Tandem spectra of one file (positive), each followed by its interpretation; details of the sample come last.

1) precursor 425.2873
57.0703 | 0.01
66.9796 | 0.01
67.0546 | 0.01
77.1063 | 0.01
90.9767 | 0.02
124.9373 | 0.02
142.9480 | 0.02
155.0115 | 0.01
171.0630 | 0.05 (C6H12NaO4+)
179.8286 | 0.01
195.1461 | 0.01
215.0891 | 0.40 (C8H16NaO5+)
217.1045 | 0.08 (C8H18NaO5+)
220.2257 | 0.01
285.2412 | 0.17 (C17H33O3+)
425.2878 | 1.00 (C22H42NaO6+ (precursor))
Interpretation: Likely formula C22H42O6 ([M+Na]+, ion C22H42NaO6+). This scan alone may not settle the call. (p = 0.70). It comes off at 392 s.

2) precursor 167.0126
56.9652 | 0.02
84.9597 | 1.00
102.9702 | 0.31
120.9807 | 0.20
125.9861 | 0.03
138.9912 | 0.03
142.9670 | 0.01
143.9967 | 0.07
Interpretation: Likely inorganic or metal-containing ion. (p = 0.80). It comes off at 394 s.

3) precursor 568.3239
58.0657 | 0.13 (C3H8N+)
59.0734 | 0.21
60.0812 | 0.04
86.0964 | 0.21 (C5H12N+)
104.1069 | 0.71 (C5H14NO+)
184.0733 | 1.00 (C5H15NO4P+)
222.0899 | 0.05 (C8H17NO4P+)
299.1119 | 0.11 (C14H19O7+)
312.1193 | 0.15 (C11H23NO7P+)
331.1003 | 0.03
423.2394 | 0.03
Interpretation: A weak lead: PC 18:1;O2, C26H50NO10P, [M+H]+. (p = 0.66). It comes off at 394 s.

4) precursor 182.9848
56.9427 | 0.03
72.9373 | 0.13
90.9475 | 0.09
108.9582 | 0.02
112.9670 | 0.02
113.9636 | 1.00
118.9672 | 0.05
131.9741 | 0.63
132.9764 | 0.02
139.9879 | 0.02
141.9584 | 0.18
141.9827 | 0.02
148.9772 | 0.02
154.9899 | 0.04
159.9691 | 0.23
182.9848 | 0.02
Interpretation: Likely inorganic or metal-containing ion. (p = 0.80). It comes off at 395 s.

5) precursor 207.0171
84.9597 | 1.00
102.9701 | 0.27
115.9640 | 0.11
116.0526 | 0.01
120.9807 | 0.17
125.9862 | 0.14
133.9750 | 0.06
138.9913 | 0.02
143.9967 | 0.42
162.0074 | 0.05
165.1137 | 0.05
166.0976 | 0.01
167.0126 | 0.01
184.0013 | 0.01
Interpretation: Likely inorganic or metal-containing ion. (p = 0.80). It comes off at 396 s.

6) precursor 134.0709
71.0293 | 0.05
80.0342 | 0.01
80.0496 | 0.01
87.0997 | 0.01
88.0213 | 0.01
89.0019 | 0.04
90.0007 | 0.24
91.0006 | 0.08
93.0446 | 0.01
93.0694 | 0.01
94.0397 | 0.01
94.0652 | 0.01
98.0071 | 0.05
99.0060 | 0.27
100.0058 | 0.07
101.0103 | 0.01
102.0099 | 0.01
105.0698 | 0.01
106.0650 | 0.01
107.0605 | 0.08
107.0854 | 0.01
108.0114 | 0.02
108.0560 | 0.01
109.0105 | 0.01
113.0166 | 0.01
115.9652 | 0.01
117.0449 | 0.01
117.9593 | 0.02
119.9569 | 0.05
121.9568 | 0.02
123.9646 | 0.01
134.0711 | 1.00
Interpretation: The ion is C7H8N3+. This scan alone may not settle the call. It comes off at 396 s.

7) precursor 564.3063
81.0703 | 0.10 (C6H9+)
86.0962 | 0.48 (C5H12N+)
95.0854 | 0.08 (C7H11+)
104.1068 | 0.40 (C5H14NO+)
146.9816 | 1.00 (C2H5NaO4P+)
184.0732 | 0.15
254.0322 | 0.08
274.7011 | 0.07
381.2413 | 0.10
505.2307 | 0.36 (C25H39NaO7P+ (loss of C3H9N))
Interpretation: Likely the lipid LPC 20:5 (C28H48NO7P, [M+Na]+). Another ion of the same compound would help confirm this. (p = 0.73). It comes off at 399 s.

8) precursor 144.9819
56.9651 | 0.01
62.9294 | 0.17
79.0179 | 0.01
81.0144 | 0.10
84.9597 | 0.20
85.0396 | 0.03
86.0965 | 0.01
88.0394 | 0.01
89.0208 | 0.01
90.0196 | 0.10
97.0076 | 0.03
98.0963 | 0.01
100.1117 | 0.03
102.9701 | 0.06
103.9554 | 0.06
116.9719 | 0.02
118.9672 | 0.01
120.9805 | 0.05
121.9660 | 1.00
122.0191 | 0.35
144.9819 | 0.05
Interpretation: Likely inorganic or metal-containing ion. (p = 0.80). It comes off at 400 s.

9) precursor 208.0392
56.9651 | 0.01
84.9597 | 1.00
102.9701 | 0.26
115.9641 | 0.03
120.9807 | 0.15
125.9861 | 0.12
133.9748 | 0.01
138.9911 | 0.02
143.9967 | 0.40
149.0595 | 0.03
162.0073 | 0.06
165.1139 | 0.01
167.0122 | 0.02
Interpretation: Likely calcium adduct ion: CaC7H10N3O2+. (p = 0.80). It comes off at 400 s.

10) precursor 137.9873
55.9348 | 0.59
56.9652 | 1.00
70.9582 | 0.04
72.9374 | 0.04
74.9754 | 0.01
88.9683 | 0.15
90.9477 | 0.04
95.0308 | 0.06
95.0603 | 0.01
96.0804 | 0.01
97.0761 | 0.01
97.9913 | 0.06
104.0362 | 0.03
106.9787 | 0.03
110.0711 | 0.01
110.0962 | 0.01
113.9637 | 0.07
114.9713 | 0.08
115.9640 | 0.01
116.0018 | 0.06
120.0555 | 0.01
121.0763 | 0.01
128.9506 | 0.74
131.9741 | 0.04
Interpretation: Likely inorganic or metal-containing ion. (p = 0.80). It comes off at 400 s.

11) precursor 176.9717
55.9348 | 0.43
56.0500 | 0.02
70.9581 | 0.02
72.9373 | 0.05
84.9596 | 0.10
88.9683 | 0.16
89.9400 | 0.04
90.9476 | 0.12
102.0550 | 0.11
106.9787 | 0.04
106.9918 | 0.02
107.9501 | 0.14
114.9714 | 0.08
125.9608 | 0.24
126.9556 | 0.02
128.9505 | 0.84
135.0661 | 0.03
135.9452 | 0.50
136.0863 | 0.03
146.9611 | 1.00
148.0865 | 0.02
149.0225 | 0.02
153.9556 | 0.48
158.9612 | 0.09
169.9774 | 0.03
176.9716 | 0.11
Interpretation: Likely inorganic or metal-containing ion. (p = 0.80). It comes off at 401 s.

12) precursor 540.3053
60.0811 | 0.01
67.0546 | 0.02
81.0700 | 0.02
86.0964 | 0.17 (C5H12N+)
93.0698 | 0.01
95.0854 | 0.02
104.1069 | 1.00 (C5H14NO+)
105.1102 | 0.02
121.1011 | 0.01
146.9816 | 0.20 (C2H5NaO4P+)
176.9920 | 0.01
335.2568 | 0.03
357.2417 | 0.01
481.2321 | 0.41 (C23H39NaO7P+ (loss of C3H9N))
482.2353 | 0.06
540.3057 | 0.10 (C26H48NNaO7P+ (precursor))
Interpretation: Likely formula C26H48NO7P ([M+Na]+, ion C26H48NNaO7P+). Likely class: Glycerophospholipids. (p = 0.99). It comes off at 402 s.

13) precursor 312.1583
69.0701 | 0.13 (C5H9+)
84.0807 | 0.06 (C5H10N+ tetrahydropyridinium (piperidine type))
84.9597 | 0.02
86.0965 | 0.08 (C5H12N+ from *N1CCCCC1)
112.0756 | 0.49 (C6H10NO+ from *C(=O)N1CCCCC1)
113.0791 | 0.02
131.0490 | 0.10 (C9H7O+)
141.0696 | 0.21 (C11H9+)
161.0597 | 0.06 (C10H9O2+)
164.1071 | 0.06 (C10H14NO+ from *C=CC=CC(=O)N1CCCCC1)
169.0647 | 0.55 (C12H9O+)
170.0683 | 0.03
187.0752 | 0.04
192.9105 | 0.02
197.0594 | 0.21 (C13H9O2+)
199.0750 | 0.21 (C13H11O2+ from *C=CC=CC=Cc1ccc2c(c1)OCO2)
200.0780 | 0.02
220.9066 | 0.01
227.0702 | 1.00 (C14H11O3+ from *C(=O)C=CC=CC=Cc1ccc2c(c1)OCO2)
228.0733 | 0.08
248.8998 | 0.03
266.9105 | 0.02
312.1584 | 0.24 (C19H22NO3+ (precursor))
Interpretation: Likely Piperettine, O=C(C=CC=CC=Cc1ccc2c(c1)OCO2)N1CCCCC1 (C19H21NO3, [M+H]+). Likely class: Benzodioxoles. (p = 0.72). It comes off at 402 s.
Candidates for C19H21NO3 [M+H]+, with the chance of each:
- Piperettine, O=C(C=CC=CC=Cc1ccc2c(c1)OCO2)N1CCCCC1: 72%
- something else: 28%

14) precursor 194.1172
58.0655 | 0.15 (C3H8N+)
89.0597 | 0.01
107.0490 | 0.03 (C7H7O+ (loss of C4H9NO))
111.9680 | 0.01
130.9664 | 0.01
135.0439 | 0.53 (C8H7O2+ (loss of C3H9N))
136.0474 | 0.02
148.9768 | 0.01
149.0592 | 0.01
194.1173 | 1.00 (C11H16NO2+ (precursor))
Interpretation: Likely formula C11H16NO2 ([M]+, ion C11H16NO2+). (p = 0.88). It comes off at 403 s.
Candidates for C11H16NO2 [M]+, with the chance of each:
- (4-carboxyphenyl)methyl-trimethylazanium, C[N+](C)(C)Cc1ccc(C(=O)O)cc1: 56%
- (3-carboxyphenyl)methyl-trimethylazanium, C[N+](C)(C)Cc1cccc(C(=O)O)c1: 6%
- something else: 38%

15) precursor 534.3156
86.0964 | 0.17 (C5H12N+)
104.1069 | 1.00 (C5H14NO+)
105.1103 | 0.03
146.9815 | 0.08 (C2H5NaO4P+)
205.0234 | 0.04
337.6721 | 0.01
351.2512 | 0.01
475.2426 | 0.59 (C21H41NaO8P+ (loss of C3H9N))
476.2453 | 0.06
534.3154 | 0.12 (C24H50NNaO8P+ (precursor))
Interpretation: A weak lead: LPC 16:0;O, C24H50NO8P, [M+Na]+. (p = 0.97). It comes off at 404 s.

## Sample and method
Organism: Homo sapiens
Mass spectrometer: Q Exactive
Study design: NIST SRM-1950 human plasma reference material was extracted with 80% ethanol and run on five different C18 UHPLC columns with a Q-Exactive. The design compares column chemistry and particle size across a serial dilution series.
Material: serum (NIST SRM 1950)
Dose: dilution factor 1
Method: Kinetex 1.3 um C18
Extract: 80% ethanol
Title: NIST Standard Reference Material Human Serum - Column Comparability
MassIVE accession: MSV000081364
